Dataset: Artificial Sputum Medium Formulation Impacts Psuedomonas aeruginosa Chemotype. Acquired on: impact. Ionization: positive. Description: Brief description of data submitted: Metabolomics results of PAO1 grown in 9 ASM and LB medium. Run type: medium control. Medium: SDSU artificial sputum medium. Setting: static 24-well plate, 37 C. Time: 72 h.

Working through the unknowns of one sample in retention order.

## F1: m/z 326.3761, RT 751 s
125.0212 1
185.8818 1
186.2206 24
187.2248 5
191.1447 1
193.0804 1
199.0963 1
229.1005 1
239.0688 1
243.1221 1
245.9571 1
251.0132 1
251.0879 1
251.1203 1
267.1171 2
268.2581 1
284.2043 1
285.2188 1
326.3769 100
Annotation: [M]+ of C22H48N; a weak lead is Didecyl-dimethylammonium, CCCCCCCCCC[N+](C)(C)CCCCCCCCCC or something close to it. Class: Organonitrogen compounds. A better scan would help confirm this. Estimated probability 0.53.
Structure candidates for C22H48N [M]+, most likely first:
0.30 Didecyl-dimethylammonium, CCCCCCCCCC[N+](C)(C)CCCCCCCCCC
0.70 something else
Peaks:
186.2206: C12H28N+ loss of C10H20
326.3769: C22H48N+ precursor

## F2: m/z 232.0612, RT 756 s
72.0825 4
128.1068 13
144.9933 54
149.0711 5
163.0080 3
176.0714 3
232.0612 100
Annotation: [M+Na]+ of C7H15NO4S, probably 3[N-Morpholino]propane sulfonic acid, O=S(=O)(O)CCCN1CCOCC1. A better scan would help confirm this. Estimated probability 0.87.
Structure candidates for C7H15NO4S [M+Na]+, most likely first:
0.87 3[N-Morpholino]propane sulfonic acid, O=S(=O)(O)CCCN1CCOCC1
0.13 something else
Peaks:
128.1068: C7H14NO+ loss of HNaO3S
144.9933: C3H6NaO3S+ loss of C4H9NO
232.0612: C7H15NNaO4S+ precursor

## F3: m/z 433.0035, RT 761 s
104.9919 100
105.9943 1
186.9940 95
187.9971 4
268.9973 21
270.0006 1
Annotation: Reads as salt cluster ion (C10H15O10Na6+). Estimated probability 0.87.

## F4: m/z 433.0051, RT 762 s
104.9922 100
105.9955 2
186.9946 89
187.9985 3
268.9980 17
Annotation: Reads as salt cluster ion (C10H15O10Na6+). Estimated probability 0.87.

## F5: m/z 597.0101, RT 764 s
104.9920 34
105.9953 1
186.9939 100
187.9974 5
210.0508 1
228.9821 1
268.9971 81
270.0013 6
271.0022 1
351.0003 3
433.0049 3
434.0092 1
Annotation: Reads as salt cluster ion (C14H21O14Na8+). Estimated probability 0.94.

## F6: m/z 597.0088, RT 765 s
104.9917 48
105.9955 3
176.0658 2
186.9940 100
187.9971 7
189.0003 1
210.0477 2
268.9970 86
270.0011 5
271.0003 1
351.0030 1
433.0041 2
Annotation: Reads as salt cluster ion (C14H21O14Na8+). Estimated probability 0.85.

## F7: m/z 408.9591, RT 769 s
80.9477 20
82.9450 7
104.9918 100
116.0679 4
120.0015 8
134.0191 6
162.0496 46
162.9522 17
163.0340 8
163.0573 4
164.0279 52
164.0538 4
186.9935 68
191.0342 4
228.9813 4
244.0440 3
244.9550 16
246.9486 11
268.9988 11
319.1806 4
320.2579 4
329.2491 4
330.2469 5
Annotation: Reads as salt cluster ion (C8H12O8ClNa6+). Estimated probability 0.94.

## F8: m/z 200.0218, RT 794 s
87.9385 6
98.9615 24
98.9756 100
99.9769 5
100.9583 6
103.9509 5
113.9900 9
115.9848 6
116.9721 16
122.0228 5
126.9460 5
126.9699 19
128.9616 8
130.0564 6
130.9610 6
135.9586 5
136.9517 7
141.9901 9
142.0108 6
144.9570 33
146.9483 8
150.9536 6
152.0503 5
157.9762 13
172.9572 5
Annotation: Reads as inorganic or metal-containing ion. Estimated probability 0.80.
